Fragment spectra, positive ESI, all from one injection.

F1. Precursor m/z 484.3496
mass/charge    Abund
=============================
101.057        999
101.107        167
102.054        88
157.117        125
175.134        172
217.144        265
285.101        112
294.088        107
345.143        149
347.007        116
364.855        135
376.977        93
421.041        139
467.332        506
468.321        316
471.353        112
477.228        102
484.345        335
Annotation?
By mass alone: 102.054 C4H8NO2+, 101.107 C5H13N2+. RT 329 s.

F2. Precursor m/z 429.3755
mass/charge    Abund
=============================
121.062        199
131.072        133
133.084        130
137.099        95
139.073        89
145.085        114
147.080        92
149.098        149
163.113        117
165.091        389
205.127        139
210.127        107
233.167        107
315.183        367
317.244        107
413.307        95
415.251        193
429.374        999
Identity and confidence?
Ion formula probably C29H49O2+. This scan alone may not settle the call. RT 759 s.

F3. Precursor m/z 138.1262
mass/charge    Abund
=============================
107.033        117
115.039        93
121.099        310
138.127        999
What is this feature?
Ion formula probably C9H16N+. May be an in-source fragment. RT 266 s.

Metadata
Organism or sample type: Citrus sinensis
Acquired on: maXis 4G
Sample: material: leaf; extract: ethanol (100%)
Study: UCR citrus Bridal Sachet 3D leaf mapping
Keywords: citrus, orange, HLB, greening, leaf
